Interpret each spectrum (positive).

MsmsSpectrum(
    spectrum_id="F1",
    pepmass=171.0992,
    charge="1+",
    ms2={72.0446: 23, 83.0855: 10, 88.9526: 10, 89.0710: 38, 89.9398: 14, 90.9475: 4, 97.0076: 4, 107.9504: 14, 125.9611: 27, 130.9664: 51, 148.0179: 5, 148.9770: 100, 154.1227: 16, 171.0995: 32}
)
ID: Formula: undetermined. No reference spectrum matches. Observed at 97 s.

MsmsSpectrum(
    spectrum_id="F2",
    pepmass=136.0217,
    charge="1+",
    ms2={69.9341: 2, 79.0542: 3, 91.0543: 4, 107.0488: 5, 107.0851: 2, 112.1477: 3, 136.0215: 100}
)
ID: Likely inorganic or metal-containing ion. A better scan would help confirm this. Observed at 125 s.

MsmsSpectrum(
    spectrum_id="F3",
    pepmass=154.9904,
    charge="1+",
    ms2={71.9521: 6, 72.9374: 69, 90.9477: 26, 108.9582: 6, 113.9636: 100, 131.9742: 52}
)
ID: Likely inorganic or metal-containing ion. Observed at 138 s.

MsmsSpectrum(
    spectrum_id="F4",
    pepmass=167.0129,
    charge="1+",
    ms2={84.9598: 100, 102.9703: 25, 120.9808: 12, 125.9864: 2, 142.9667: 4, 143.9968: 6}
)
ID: Likely inorganic or metal-containing ion. Observed at 128 s.

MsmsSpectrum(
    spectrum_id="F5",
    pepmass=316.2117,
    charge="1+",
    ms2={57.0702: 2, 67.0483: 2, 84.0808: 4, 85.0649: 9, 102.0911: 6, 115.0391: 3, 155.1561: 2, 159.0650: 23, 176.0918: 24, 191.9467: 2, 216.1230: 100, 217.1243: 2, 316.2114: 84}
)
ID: Tentatively COC(=O)CCC(=O)OCCN1C(C)(C)CC(O)CC1(C)C (C16H29NO5, [M+H]+). Observed at 81 s.
Annotated peaks: 84.0808: C5H10N+; 85.0649: C5H9O+; 102.0911: C5H12NO+; 159.0650: C7H11O4+; 176.0918: C7H14NO4+; 216.1230: C10H18NO4+; 316.2114: C16H30NO5+ (precursor)
Structure candidates for C16H29NO5 [M+H]+, most likely first: COC(=O)CCC(=O)OCCN1C(C)(C)CC(O)CC1(C)C, p=65%; C=C(CC(=O)OC)OOCCN1C(C)(C)CC(O)CC1(C)C, p=6%; COC(=O)CCC(=O)OCCN1C(C)(C)CCC(O)C1(C)C, p=3%; not listed, p=26%

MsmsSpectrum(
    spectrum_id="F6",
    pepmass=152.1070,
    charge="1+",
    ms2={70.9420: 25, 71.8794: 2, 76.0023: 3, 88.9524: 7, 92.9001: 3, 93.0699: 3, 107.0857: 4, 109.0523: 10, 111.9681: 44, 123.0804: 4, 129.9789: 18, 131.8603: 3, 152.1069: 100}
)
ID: Likely inorganic or metal-containing ion. Observed at 94 s.

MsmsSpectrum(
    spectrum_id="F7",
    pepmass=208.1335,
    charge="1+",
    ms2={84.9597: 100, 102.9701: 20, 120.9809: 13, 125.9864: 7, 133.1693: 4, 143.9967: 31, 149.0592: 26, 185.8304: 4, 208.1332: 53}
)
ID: Tentative composition C12H18NO2+. Much of the strong signal is not assigned to this ion. Observed at 123 s.

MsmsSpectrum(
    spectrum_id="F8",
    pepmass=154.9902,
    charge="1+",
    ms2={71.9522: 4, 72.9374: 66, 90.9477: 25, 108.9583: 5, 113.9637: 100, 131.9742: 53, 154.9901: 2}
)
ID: Likely inorganic or metal-containing ion. Observed at 107 s.

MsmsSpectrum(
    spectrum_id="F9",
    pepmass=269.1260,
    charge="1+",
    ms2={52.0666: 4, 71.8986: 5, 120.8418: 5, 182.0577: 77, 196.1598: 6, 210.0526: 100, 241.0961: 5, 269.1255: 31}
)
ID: Tentatively Hypaphorine, C[N+](C)(C)C(Cc1c[nH]c2ccccc12)C(=O)O (C14H18N2O2, [M+Na]+). A better scan would help confirm this. Observed at 78 s.
Annotated peaks: 182.0577: C10H9NNaO+ (loss of C4H9NO); 210.0526: C11H9NNaO2+ (loss of C3H9N); 269.1255: C14H18N2NaO2+ (precursor)
Structure candidates, most likely first: Hypaphorine, C[N+](C)(C)C(Cc1c[nH]c2ccccc12)C(=O)O as [M+Na]+, p=57%; 3-(1H-indol-3-yl)-2-(propylamino)propanoic acid, CCCNC(Cc1c[nH]c2ccccc12)C(=O)O as [M+Na]+, p=21%; 3-(1H-indol-3-yl)-2-(propan-2-ylamino)propanoic acid, CC(C)NC(Cc1c[nH]c2ccccc12)C(=O)O as [M+Na]+, p=3%; not listed, p=19%

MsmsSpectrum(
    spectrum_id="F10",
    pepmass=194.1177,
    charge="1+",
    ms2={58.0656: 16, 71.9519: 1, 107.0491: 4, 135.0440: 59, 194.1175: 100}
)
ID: [M]+ of C11H16NO2; a weak lead is (4-carboxyphenyl)methyl-trimethylazanium, C[N+](C)(C)Cc1ccc(C(=O)O)cc1 or something close to it. Observed at 78 s.
Annotated peaks: 58.0656: C3H8N+; 107.0491: C7H7O+ (loss of C4H9NO); 135.0440: C8H7O2+ (loss of C3H9N); 194.1175: C11H16NO2+ (precursor)
Structure candidates for C11H16NO2 [M]+, most likely first: (4-carboxyphenyl)methyl-trimethylazanium, C[N+](C)(C)Cc1ccc(C(=O)O)cc1, p=40%; (3-carboxyphenyl)methyl-trimethylazanium, C[N+](C)(C)Cc1cccc(C(=O)O)c1, p=6%; not listed, p=54%

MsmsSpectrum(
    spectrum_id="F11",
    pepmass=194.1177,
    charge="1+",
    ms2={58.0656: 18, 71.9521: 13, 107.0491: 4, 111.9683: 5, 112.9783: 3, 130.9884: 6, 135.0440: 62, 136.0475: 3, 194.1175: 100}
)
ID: Ion C11H16NO2+, likely [M]+ of C11H16NO2; structure open. Observed at 138 s.
Annotated peaks: 58.0656: C3H8N+; 107.0491: C7H7O+ (loss of C4H9NO); 135.0440: C8H7O2+ (loss of C3H9N); 194.1175: C11H16NO2+ (precursor)
Structure candidates for C11H16NO2 [M]+, most likely first: (4-carboxyphenyl)methyl-trimethylazanium, C[N+](C)(C)Cc1ccc(C(=O)O)cc1, p=48%; (3-carboxyphenyl)methyl-trimethylazanium, C[N+](C)(C)Cc1cccc(C(=O)O)c1, p=3%; not listed, p=49%

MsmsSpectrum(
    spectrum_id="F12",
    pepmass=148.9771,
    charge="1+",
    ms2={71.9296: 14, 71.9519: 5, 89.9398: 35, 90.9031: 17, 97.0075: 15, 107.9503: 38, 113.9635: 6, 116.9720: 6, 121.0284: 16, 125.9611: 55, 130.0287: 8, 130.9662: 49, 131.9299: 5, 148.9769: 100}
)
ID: Likely inorganic or metal-containing ion. Observed at 88 s.

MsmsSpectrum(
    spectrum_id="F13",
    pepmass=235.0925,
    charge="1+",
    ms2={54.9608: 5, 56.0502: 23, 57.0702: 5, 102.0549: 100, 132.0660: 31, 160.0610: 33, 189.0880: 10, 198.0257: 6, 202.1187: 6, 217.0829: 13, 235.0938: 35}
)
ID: Likely Ethylenediaminetriacetic acid, O=C(O)CNCCN(CC(=O)O)CC(=O)O (C8H14N2O6, [M+H]+). Likely class: Carboxylic acids and derivatives. Observed at 83 s.
Annotated peaks: 56.0502: C3H6N+; 57.0702: C4H9+; 102.0549: C4H8NO2+ (*CCNCC(=O)O); 132.0660: C5H10NO3+; 160.0610: C6H10NO4+ (*CCN(CC(=O)O)CC(=O)O); 235.0938: C8H15N2O6+ (precursor)
Structure candidates for C8H14N2O6 [M+H]+, most likely first: Ethylenediaminetriacetic acid, O=C(O)CNCCN(CC(=O)O)CC(=O)O, p=70%; not listed, p=30%

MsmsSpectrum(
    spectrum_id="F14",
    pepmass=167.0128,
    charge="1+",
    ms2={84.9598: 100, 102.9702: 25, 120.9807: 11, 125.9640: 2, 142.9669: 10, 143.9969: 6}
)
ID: Reads as calcium adduct ion (CaC5H7N2O2+). Observed at 62 s.

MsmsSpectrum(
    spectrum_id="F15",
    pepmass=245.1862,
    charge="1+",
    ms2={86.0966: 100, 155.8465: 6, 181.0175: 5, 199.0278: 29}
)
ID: Ion C12H25N2O3+, likely [M+H]+ of C12H24N2O3; structure open. Likely class: Carboxylic acids and derivatives. Observed at 130 s.
Annotated peaks: 86.0966: C5H12N+
Structure candidates for C12H24N2O3 [M+H]+, most likely first: Leucylleucine, CC(C)CC(N)C(=O)NC(CC(C)C)C(=O)O, p=6%; H-Leu-Ile-OH, CCC(C)C(NC(=O)C(N)CC(C)C)C(=O)O, p=4%; H-Ile-Leu-OH, CCC(C)C(N)C(=O)NC(CC(C)C)C(=O)O, p=3%; CCN(CC)CCC(=O)NC(C(=O)O)C(C)C (in silico), p=3%; not listed, p=84%

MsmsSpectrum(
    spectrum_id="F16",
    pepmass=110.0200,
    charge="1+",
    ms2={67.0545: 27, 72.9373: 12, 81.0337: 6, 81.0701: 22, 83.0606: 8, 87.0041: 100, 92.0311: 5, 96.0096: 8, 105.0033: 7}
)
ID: Reads as magnesium adduct ion (MgC2H4N3O+). A better scan would help confirm this. Observed at 58 s.

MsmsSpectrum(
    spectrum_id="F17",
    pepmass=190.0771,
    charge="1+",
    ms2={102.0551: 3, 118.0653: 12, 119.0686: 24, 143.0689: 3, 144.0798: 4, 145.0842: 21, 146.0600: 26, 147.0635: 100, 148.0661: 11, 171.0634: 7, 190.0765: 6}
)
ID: Likely siloxane background ion. Observed at 60 s.

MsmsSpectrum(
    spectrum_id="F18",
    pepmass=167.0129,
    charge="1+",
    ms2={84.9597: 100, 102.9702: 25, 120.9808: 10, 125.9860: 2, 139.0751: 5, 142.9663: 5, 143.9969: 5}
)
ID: Likely inorganic or metal-containing ion. Observed at 98 s.

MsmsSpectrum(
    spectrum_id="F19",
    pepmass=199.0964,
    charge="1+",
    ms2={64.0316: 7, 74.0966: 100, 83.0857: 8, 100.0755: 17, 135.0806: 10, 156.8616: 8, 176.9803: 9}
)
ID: Tentative composition C10H15O4+. This spectrum alone may not be enough to confirm it. Much of the strong signal is not assigned to this ion. Observed at 115 s.

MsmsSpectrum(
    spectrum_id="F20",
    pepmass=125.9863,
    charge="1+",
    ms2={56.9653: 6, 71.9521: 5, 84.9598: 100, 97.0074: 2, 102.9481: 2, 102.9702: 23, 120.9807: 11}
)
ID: Reads as calcium adduct ion (CaC3H4NO2+). Observed at 79 s.

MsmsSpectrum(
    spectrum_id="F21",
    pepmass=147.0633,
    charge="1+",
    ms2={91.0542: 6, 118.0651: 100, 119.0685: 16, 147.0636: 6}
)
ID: Formula: undetermined. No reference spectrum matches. Observed at 57 s.

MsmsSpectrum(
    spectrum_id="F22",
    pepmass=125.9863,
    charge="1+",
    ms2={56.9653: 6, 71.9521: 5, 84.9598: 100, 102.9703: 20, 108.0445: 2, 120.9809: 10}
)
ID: Reads as calcium adduct ion (CaC3H4NO2+). Observed at 109 s.

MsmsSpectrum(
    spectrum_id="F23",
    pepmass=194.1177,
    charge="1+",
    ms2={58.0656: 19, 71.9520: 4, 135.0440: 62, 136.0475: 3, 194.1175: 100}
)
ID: [M]+ of C11H16NO2; a weak lead is (4-carboxyphenyl)methyl-trimethylazanium, C[N+](C)(C)Cc1ccc(C(=O)O)cc1 or something close to it. Observed at 108 s.
Annotated peaks: 58.0656: C3H8N+; 135.0440: C8H7O2+ (loss of C3H9N); 194.1175: C11H16NO2+ (precursor)
Structure candidates for C11H16NO2 [M]+, most likely first: (4-carboxyphenyl)methyl-trimethylazanium, C[N+](C)(C)Cc1ccc(C(=O)O)cc1, p=39%; (3-carboxyphenyl)methyl-trimethylazanium, C[N+](C)(C)Cc1cccc(C(=O)O)c1, p=6%; not listed, p=55%

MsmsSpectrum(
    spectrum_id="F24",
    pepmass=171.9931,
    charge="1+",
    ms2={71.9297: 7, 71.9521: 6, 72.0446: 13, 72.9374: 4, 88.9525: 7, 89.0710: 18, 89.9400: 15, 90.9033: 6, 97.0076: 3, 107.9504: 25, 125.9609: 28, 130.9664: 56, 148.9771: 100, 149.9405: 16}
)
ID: Likely inorganic or metal-containing ion. Observed at 122 s.

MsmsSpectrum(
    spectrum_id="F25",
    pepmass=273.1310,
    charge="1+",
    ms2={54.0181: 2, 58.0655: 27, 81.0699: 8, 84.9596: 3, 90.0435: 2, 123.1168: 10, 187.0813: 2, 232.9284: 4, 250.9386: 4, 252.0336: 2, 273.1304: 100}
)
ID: Likely inorganic or metal-containing ion. A better scan would help confirm this. Observed at 137 s.

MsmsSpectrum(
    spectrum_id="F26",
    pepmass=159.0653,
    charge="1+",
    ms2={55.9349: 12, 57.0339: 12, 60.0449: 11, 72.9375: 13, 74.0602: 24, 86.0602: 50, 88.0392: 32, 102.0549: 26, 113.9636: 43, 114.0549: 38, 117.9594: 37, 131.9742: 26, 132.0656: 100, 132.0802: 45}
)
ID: Tentative composition C7H11O4+. This spectrum alone may not be enough to confirm it. Much of the strong signal is not assigned to this ion. Observed at 75 s.

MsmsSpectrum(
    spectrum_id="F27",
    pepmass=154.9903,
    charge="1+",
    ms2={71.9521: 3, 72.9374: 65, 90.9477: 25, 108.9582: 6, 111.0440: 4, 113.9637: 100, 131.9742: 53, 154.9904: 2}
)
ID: Likely inorganic or metal-containing ion. Observed at 77 s.

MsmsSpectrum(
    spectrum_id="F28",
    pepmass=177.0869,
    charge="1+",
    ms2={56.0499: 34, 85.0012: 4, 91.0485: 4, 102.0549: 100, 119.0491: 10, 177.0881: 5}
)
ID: Likely Ethylenediaminediacetic acid, O=C(O)CNCCNCC(=O)O (C6H12N2O4, [M+H]+). Likely class: Carboxylic acids and derivatives. Observed at 80 s.
Annotated peaks: 56.0499: C3H6N+; 102.0549: C4H8NO2+ (*CCNCC(=O)O); 177.0881: C6H13N2O4+ (precursor)
Structure candidates for C6H12N2O4 [M+H]+, most likely first: Ethylenediaminediacetic acid, O=C(O)CNCCNCC(=O)O, p=71%; 2-[2-aminoethyl(carboxymethyl)amino]acetic acid, NCCN(CC(=O)O)CC(=O)O, p=11%; not listed, p=18%

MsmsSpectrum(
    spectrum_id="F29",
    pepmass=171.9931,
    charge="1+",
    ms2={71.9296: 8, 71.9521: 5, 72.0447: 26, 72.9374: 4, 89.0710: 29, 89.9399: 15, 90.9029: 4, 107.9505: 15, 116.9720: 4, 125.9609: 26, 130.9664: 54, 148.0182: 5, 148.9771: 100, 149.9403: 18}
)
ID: Likely inorganic or metal-containing ion. Observed at 72 s.

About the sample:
Organism or sample type: Homo sapiens
MS platform: Q Exactive
Preparation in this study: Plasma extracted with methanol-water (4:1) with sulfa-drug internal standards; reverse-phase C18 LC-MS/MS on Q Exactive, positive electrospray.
This injection: method: C18 positive mode Q Exactive; material: blood plasma; sampling clock time: 11:15; time: Visit1; extract: methanol-water (4:1); clinical group: sleep deprivation
Project: ONR Primary - Human-Plasma
